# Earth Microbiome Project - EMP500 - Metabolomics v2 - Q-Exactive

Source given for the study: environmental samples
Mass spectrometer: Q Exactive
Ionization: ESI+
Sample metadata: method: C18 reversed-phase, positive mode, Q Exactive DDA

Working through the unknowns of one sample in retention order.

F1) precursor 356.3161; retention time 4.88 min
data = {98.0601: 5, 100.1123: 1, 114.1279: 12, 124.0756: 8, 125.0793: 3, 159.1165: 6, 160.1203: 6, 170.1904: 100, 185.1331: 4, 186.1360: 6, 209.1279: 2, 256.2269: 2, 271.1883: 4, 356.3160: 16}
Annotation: Ion formula probably C21H42NO3+. This scan alone may not settle the call.
Peak assignments: 356.3160 = C21H42NO3+ (precursor); 185.1331 = C14H17+; 170.1904 = C11H24N+; 159.1165 = C12H15+; 124.0756 = C7H10NO+; 114.1279 = C7H16N+; 98.0601 = C5H8NO+

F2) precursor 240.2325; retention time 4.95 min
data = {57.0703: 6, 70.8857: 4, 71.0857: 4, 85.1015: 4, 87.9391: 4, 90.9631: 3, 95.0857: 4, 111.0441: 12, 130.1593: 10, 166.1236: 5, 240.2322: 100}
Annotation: Ion formula probably C15H30NO+.
Peak assignments: 240.2322 = C15H30NO+ (precursor); 130.1593 = C8H20N+; 95.0857 = C7H11+; 85.1015 = C6H13+; 71.0857 = C5H11+; 57.0703 = C4H9+

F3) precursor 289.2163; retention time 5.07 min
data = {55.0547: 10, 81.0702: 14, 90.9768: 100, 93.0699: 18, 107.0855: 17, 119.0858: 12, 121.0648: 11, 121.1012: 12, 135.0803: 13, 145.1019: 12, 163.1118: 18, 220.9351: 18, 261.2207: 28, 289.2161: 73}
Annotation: The ion is C19H29O2+.
Peak assignments: 289.2161 = C19H29O2+ (precursor); 261.2207 = C18H29O+; 163.1118 = C11H15O+; 145.1019 = C11H13+; 135.0803 = C9H11O+; 121.1012 = C9H13+; 121.0648 = C8H9O+; 119.0858 = C9H11+; 107.0855 = C8H11+; 93.0699 = C7H9+; 81.0702 = C6H9+; 55.0547 = C4H7+

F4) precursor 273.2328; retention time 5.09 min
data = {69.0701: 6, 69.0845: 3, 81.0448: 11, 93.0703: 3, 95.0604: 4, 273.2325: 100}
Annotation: Likely formula C18H28N2 ([M+H]+, ion C18H29N2+).
Peak assignments: 273.2325 = C18H29N2+ (precursor); 95.0604 = C5H7N2+; 93.0703 = C7H9+; 81.0448 = C4H5N2+; 69.0701 = C5H9+

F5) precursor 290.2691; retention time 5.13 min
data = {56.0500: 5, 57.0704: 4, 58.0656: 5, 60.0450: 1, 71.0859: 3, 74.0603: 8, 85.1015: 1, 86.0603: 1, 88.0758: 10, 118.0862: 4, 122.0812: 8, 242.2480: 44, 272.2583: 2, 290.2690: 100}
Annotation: Tentatively N,N-bis(2-hydroxyethyl)dodecan-1-amine oxide, CCCCCCCCCCCC[N+]([O-])(CCO)CCO or a related isomer (C16H35NO3, [M+H]+). Class: Organonitrogen compounds.
Possible structures for C16H35NO3 [M+H]+ (probability): N,N-bis(2-hydroxyethyl)dodecan-1-amine oxide, CCCCCCCCCCCC[N+]([O-])(CCO)CCO (47%); none of these (53%)
Peak assignments: 290.2690 = C16H36NO3+ (precursor); 272.2583 = C16H34NO2+; 242.2480 = C15H32NO+; 122.0812 = C4H12NO3+; 118.0862 = C5H12NO2+; 88.0758 = C4H10NO+; 74.0603 = C3H8NO+; 71.0859 = C5H11+; 58.0656 = C3H8N+; 57.0704 = C4H9+; 56.0500 = C3H6N+

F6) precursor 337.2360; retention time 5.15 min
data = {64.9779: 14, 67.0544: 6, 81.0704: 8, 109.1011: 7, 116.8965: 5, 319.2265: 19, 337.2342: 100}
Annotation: Ion formula probably C18H34NaO4+. This scan alone may not settle the call.

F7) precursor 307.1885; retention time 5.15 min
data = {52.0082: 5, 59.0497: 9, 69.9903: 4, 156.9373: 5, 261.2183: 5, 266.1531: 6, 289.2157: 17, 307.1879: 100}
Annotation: Ion formula probably C16H28NaO4+. This scan alone may not settle the call.

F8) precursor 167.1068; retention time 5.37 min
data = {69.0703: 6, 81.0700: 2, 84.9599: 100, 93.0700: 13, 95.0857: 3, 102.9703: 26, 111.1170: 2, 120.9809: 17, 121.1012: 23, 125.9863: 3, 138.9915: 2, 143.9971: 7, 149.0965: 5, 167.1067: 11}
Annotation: The ion is C10H15O2+. Much of the strong signal is not assigned to this ion.

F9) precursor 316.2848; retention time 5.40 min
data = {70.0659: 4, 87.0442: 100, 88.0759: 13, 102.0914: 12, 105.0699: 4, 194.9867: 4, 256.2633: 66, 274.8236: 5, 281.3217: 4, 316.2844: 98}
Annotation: Tentatively 2-[dodecyl(2-hydroxyethyl)amino]ethyl acetate, CCCCCCCCCCCCN(CCO)CCOC(C)=O or a related isomer (C18H37NO3, [M+H]+).
Possible structures for C18H37NO3 [M+H]+ (probability): 2-[dodecyl(2-hydroxyethyl)amino]ethyl acetate, CCCCCCCCCCCCN(CCO)CCOC(C)=O (35%); none of these (65%)
Peak assignments: 316.2844 = C18H38NO3+ (precursor); 256.2633 = C16H34NO+; 102.0914 = C5H12NO+; 88.0759 = C4H10NO+; 87.0442 = C4H7O2+

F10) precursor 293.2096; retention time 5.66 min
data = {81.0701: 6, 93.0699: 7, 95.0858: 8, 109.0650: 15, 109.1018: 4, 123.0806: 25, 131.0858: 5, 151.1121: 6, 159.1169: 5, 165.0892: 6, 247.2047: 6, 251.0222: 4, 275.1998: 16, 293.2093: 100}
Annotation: Mass differences fit H2O to 275.1998, CH2O2 to 247.2047. By mass alone: 159.1169 C12H15+, 151.1121 C10H15O+, 131.0858 C10H11+, 123.0806 C8H11O+, 109.0650 C7H9O+, 95.0858 C7H11+, 93.0699 C7H9+, 81.0701 C6H9+.

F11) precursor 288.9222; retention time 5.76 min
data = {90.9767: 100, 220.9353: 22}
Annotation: Reads as inorganic or metal-containing ion. This scan alone may not settle the call.

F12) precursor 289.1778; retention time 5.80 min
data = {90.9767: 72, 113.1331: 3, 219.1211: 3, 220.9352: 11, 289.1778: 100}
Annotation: The ion is C16H26NaO3+. This ion alone may not settle the call.

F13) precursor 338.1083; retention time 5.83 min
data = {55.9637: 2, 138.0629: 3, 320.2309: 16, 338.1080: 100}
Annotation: Ion formula probably C18H18NaO5+. The selected precursor is its M+1 isotope peak.

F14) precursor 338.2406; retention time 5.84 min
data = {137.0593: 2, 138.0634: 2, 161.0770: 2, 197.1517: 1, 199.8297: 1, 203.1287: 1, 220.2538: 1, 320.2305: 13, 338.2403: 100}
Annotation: Ion formula probably C20H33O4+. The selected precursor is its M+1 isotope peak.

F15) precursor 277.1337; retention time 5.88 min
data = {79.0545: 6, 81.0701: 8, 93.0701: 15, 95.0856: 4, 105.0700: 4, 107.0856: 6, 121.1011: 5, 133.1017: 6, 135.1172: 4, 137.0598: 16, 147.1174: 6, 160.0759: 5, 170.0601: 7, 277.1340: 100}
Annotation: The ion is C18H17N2O+. This scan alone may not settle the call.
Peak assignments: 277.1340 = C18H17N2O+ (precursor); 170.0601 = C11H8NO+; 160.0759 = C10H10NO+; 133.1017 = C10H13+; 107.0856 = C8H11+; 105.0700 = C8H9+; 95.0856 = C7H11+; 93.0701 = C7H9+; 81.0701 = C6H9+; 79.0545 = C6H7+

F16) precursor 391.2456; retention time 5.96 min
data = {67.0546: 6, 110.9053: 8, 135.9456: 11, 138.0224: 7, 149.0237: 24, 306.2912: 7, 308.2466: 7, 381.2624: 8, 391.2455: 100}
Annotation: The ion is C21H36NaO5+. This scan alone may not settle the call.

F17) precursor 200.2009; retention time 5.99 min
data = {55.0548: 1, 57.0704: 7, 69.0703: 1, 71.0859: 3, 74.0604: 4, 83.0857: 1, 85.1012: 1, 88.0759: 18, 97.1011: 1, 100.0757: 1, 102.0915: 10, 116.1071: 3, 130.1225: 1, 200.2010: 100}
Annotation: Likely Dodecanamide, CCCCCCCCCCCC(N)=O or a close isomer (C12H25NO, [M+H]+). Class: Fatty Acyls.
Possible structures for C12H25NO [M+H]+ (probability): Dodecanamide, CCCCCCCCCCCC(N)=O (76%); none of these (24%)
Peak assignments: 200.2010 = C12H26NO+ (precursor); 130.1225 = C7H16NO+; 116.1071 = C6H14NO+; 102.0915 = C5H12NO+; 100.0757 = C5H10NO+; 88.0759 = C4H10NO+; 83.0857 = C6H11+; 74.0604 = C3H8NO+; 71.0859 = C5H11+; 69.0703 = C5H9+; 57.0704 = C4H9+

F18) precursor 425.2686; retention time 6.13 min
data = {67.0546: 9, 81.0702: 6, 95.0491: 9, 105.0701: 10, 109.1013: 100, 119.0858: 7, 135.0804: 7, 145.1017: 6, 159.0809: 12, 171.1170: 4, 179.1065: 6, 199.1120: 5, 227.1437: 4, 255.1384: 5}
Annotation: Tentatively Apo-10a(2)-fucoxanthinal, CC(C=CC=O)=CC=CC=C(C)C=CC=C(C)C(=O)CC12OC1(C)CC(O)CC2(C)C or a related isomer (C27H36O4, [M+H]+). Class: Prenol lipids.
Possible structures for C27H36O4 [M+H]+ (probability): Apo-10a(2)-fucoxanthinal, CC(C=CC=O)=CC=CC=C(C)C=CC=C(C)C(=O)CC12OC1(C)CC(O)CC2(C)C (40%); CC(C=CC=O)=CC=CC=C(C)C=CC=C(C)C(=O)CC(=O)C1(C)CC(O)CC1(C)C (in silico) (5%); none of these (55%)
Peak assignments: 255.1384 = C17H19O2+; 227.1437 = C16H19O+; 199.1120 = C14H15O+; 179.1065 = C11H15O2+; 171.1170 = C13H15+; 159.0809 = C11H11O+; 145.1017 = C11H13+; 135.0804 = C9H11O+; 119.0858 = C9H11+; 109.1013 = C8H13+; 105.0701 = C8H9+; 95.0491 = C6H7O+; 81.0702 = C6H9+; 67.0546 = C5H7+

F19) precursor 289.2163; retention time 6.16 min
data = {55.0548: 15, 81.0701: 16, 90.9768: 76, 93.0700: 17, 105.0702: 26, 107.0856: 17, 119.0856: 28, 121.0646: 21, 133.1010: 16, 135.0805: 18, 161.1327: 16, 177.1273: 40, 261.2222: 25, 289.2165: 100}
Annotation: The ion is C19H29O2+.
Peak assignments: 289.2165 = C19H29O2+ (precursor); 261.2222 = C18H29O+; 177.1273 = C12H17O+; 161.1327 = C12H17+; 135.0805 = C9H11O+; 133.1010 = C10H13+; 121.0646 = C8H9O+; 119.0856 = C9H11+; 107.0856 = C8H11+; 105.0702 = C8H9+; 93.0700 = C7H9+; 81.0701 = C6H9+; 55.0548 = C4H7+

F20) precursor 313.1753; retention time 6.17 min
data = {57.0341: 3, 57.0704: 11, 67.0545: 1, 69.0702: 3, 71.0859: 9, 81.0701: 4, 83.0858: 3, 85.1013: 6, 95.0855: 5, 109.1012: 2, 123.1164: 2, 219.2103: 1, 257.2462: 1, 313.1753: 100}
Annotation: By mass alone: 109.1012 C8H13+, 95.0855 C7H11+, 85.1013 C6H13+, 83.0858 C6H11+, 81.0701 C6H9+, 71.0859 C5H11+, 69.0702 C5H9+, 67.0545 C5H7+.

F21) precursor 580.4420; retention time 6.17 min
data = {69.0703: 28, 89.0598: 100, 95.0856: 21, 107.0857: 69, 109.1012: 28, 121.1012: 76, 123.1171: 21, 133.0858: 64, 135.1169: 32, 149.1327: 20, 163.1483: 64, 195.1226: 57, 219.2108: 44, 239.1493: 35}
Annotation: Likely formula C30H58O9 ([M+NH4]+, ion C30H62NO9+).
Peak assignments: 239.1493 = C10H23O6+; 219.2108 = C16H27+; 195.1226 = C8H19O5+; 163.1483 = C12H19+; 149.1327 = C11H17+; 135.1169 = C10H15+; 133.0858 = C6H13O3+; 123.1171 = C9H15+; 121.1012 = C9H13+; 109.1012 = C8H13+; 107.0857 = C8H11+; 95.0856 = C7H11+; 89.0598 = C4H9O2+; 69.0703 = C5H9+

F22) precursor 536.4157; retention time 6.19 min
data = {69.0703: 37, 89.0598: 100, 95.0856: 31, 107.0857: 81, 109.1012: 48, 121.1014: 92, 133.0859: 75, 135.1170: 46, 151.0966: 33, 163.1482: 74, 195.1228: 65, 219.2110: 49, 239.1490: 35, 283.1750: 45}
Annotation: Likely formula C28H54O8 ([M+NH4]+, ion C28H58NO8+).
Peak assignments: 283.1750 = C12H27O7+; 239.1490 = C10H23O6+; 219.2110 = C16H27+; 195.1228 = C8H19O5+; 163.1482 = C12H19+; 151.0966 = C6H15O4+; 135.1170 = C10H15+; 121.1014 = C9H13+; 109.1012 = C8H13+; 107.0857 = C8H11+; 95.0856 = C7H11+; 69.0703 = C5H9+

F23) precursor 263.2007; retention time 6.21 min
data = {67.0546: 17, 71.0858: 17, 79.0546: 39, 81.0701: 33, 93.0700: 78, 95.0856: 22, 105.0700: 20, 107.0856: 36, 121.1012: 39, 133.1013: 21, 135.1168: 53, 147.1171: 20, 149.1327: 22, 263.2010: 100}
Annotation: A weak lead: FA 17:3;O, C17H28O3, [M+H-H2O]+.
Peak assignments: 263.2010 = C17H27O2+ (precursor); 149.1327 = C11H17+; 147.1171 = C11H15+; 135.1168 = C10H15+; 133.1013 = C10H13+; 121.1012 = C9H13+; 107.0856 = C8H11+; 105.0700 = C8H9+; 95.0856 = C7H11+; 93.0700 = C7H9+; 81.0701 = C6H9+; 79.0546 = C6H7+; 71.0858 = C5H11+; 67.0546 = C5H7+

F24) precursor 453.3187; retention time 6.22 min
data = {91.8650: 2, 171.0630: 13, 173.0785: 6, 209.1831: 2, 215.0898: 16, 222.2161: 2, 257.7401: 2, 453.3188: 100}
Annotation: Ion formula probably C24H46NaO6+.
Peak assignments: 453.3188 = C24H46NaO6+ (precursor); 215.0898 = C8H16NaO5+; 173.0785 = C6H14NaO4+; 171.0630 = C6H12NaO4+

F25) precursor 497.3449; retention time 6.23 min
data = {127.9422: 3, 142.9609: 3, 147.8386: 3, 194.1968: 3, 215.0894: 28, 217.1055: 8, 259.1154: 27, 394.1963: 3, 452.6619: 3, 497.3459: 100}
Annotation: Ion formula probably C26H50NaO7+.
Peak assignments: 497.3459 = C26H50NaO7+ (precursor); 259.1154 = C10H20NaO6+; 217.1055 = C8H18NaO5+; 215.0894 = C8H16NaO5+

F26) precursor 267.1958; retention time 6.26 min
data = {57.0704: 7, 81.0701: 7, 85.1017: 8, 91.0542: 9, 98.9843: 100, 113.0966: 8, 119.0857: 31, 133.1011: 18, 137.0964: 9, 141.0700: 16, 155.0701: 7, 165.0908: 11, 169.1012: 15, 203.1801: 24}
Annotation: The ion is C16H27O3+.
Peak assignments: 203.1801 = C15H23+; 169.1012 = C13H13+; 165.0908 = C10H13O2+; 155.0701 = C8H11O3+; 141.0700 = C11H9+; 137.0964 = C9H13O+; 133.1011 = C10H13+; 119.0857 = C9H11+; 113.0966 = C7H13O+; 91.0542 = C7H7+; 85.1017 = C6H13+; 81.0701 = C6H9+; 57.0704 = C4H9+

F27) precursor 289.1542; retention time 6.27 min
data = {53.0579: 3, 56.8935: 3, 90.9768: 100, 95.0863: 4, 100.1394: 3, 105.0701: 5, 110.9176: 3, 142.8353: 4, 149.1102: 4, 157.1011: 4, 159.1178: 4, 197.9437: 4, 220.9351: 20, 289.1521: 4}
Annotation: Ion formula probably C12H27NaO4P+. Much of the strong signal is not assigned to this ion.

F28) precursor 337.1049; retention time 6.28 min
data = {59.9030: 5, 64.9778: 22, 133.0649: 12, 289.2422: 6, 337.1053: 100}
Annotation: Ion formula probably C18H18NaO5+. This scan alone may not settle the call.

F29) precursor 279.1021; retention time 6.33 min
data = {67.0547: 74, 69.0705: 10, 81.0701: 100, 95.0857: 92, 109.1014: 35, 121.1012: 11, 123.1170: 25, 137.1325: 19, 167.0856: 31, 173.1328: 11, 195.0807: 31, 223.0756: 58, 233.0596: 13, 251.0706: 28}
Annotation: Ion formula probably C18H15O3+.
Peak assignments: 251.0706 = C16H11O3+; 233.0596 = C16H9O2+; 223.0756 = C15H11O2+; 195.0807 = C14H11O+; 167.0856 = C13H11+; 81.0701 = C6H9+; 67.0547 = C5H7+
